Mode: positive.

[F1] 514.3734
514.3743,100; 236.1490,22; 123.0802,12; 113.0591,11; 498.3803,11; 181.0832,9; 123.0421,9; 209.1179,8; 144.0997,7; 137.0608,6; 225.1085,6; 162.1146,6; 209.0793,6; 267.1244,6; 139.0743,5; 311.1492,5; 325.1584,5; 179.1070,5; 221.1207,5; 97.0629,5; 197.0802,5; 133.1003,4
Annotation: Tentative composition C28H52NO7+. A better scan would help confirm this. Retention 4.9 min.

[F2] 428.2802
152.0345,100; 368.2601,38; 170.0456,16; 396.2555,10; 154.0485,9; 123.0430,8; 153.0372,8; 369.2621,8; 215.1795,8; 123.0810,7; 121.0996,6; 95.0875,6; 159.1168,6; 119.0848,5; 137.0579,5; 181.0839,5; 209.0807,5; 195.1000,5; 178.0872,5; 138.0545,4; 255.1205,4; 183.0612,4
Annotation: Mass differences fit C2H4O2 to 368.2601. Small ions: 159.1168 C12H15+. Retention 6.6 min.

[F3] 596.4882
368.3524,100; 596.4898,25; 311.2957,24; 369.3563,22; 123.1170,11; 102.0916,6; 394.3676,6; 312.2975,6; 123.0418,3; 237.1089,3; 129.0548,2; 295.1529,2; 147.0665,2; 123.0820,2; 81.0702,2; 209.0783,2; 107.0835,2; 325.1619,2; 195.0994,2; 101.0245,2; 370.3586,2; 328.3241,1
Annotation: Tentative composition C35H66NO6+. A better scan would help confirm this. Estimated probability 0.90. Retention 6.0 min.
Peak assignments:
m/z 596.4898 precursor
m/z 394.3676 C25H48NO2+
m/z 368.3524 C23H46NO2+
m/z 311.2957 C20H39O2+
m/z 123.1170 C9H15+
m/z 102.0916 C5H12NO+

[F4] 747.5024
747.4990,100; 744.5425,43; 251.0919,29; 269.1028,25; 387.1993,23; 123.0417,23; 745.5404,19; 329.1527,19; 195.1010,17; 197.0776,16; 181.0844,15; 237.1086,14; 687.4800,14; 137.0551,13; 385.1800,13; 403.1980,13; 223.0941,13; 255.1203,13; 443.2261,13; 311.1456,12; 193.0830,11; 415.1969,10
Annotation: Mass differences fit C2H4O2 to 687.4800. Retention 7.7 min.

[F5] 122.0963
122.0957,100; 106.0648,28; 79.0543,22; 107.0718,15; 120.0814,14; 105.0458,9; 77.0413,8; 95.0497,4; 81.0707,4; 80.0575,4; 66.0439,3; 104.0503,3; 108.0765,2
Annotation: Tentative composition C8H12N+. A better scan would help confirm this. Retention 8.3 min.

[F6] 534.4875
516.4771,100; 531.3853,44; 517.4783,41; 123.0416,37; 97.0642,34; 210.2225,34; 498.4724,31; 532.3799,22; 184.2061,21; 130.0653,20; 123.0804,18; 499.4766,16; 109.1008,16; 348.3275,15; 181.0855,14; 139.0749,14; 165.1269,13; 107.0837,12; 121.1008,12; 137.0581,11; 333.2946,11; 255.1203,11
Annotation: Tentative composition C34H64NO3+. Estimated probability 0.83. Retention 5.5 min.
Peak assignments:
m/z 516.4771 C34H62NO2+ (loss of H2O)
m/z 499.4766 C34H61NO+•
m/z 348.3275 C23H42NO+
m/z 210.2225 C14H28N+
m/z 184.2061 C12H26N+
m/z 181.0855 C10H13O3+
m/z 165.1269 C11H17O+
m/z 139.0749 C8H11O2+
m/z 130.0653 C9H8N+
m/z 121.1008 C9H13+
m/z 109.1008 C8H13+
m/z 97.0642 C6H9O+

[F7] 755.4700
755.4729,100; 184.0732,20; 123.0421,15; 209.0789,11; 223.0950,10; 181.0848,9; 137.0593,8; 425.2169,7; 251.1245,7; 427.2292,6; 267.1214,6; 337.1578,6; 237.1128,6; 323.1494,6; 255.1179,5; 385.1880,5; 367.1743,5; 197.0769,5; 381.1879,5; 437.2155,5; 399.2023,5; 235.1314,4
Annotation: No confident match or formula. Retention 7.1 min.

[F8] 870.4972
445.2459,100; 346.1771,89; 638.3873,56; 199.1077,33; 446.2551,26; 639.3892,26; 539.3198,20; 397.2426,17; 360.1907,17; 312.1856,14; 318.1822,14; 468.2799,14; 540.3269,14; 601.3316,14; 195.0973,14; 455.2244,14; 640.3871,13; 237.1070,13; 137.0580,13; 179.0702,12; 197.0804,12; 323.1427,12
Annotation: Unknown. Retention 4.8 min.

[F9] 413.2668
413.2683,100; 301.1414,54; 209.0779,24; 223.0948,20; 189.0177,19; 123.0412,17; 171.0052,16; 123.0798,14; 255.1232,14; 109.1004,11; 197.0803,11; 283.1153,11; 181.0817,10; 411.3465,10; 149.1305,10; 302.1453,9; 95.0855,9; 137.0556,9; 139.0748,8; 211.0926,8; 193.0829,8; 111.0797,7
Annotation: Ion C24H38NaO4+, likely [M+Na]+ of C24H38O4; structure open. Likely class: Benzene and substituted derivatives. Estimated probability 0.73. Retention 6.8 min.
Peak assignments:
m/z 413.2683 precursor
m/z 301.1414 C16H22NaO4+
m/z 223.0948 C10H16NaO4+
m/z 193.0829 C9H14NaO3+
m/z 139.0748 C8H11O2+
m/z 111.0797 C7H11O+
m/z 109.1004 C8H13+
m/z 95.0855 C7H11+
Ranked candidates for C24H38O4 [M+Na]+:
Diisooctyl phthalate, CC(C)CCCCCOC(=O)c1ccccc1C(=O)OCCCCCC(C)C, p=0.15
Dioctyl Phthalate, CCCCCCCCOC(=O)c1ccccc1C(=O)OCCCCCCCC, p=0.09
CCCCCCC(C)OC(=O)c1ccccc1C(=O)OC(C)CCCCCC, p=0.04
bis(2-ethylhexyl) benzene-1,3-dicarboxylate, CCCCC(CC)COC(=O)c1cccc(C(=O)OCC(CC)CCCC)c1, p=0.03
not listed, p=0.69

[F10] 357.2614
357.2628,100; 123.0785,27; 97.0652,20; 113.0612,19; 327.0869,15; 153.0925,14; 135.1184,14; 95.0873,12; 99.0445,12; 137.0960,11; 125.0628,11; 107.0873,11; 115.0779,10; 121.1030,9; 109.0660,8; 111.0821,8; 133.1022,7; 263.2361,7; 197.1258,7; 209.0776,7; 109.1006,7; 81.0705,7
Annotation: Small ions: 133.1022 C10H13+, 109.0660 C7H9O+, 81.0705 C6H9+. Retention 5.1 min.

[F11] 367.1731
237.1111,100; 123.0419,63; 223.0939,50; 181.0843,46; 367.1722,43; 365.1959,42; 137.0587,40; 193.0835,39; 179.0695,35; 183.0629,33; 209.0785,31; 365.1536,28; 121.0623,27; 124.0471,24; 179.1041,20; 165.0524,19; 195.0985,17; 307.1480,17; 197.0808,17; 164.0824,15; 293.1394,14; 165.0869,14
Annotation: Ion C17H28NaO7+, likely [M+Na]+ of C17H28O7; structure open. A better scan would help confirm this. Estimated probability 0.78. Retention 9.1 min.
Peak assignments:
m/z 367.1722 precursor
m/z 293.1394 C16H21O5+ (loss of CH7NaO2)
m/z 223.0939 C10H16NaO4+
m/z 197.0808 C10H13O4+
m/z 195.0985 C9H16NaO3+
m/z 193.0835 C9H14NaO3+
m/z 183.0629 C7H12NaO4+
m/z 181.0843 C8H14NaO3+
m/z 179.1041 C9H16NaO2+
m/z 165.0524 C7H10NaO3+
m/z 164.0824 C10H12O2+•
m/z 121.0623 C6H10NaO+

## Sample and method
Instrument: impact HD
Preparation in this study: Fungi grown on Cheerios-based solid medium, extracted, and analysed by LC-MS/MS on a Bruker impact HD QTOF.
This injection: medium: Cheerios-based medium; material: fungal culture extract; run type: medium control
Dataset: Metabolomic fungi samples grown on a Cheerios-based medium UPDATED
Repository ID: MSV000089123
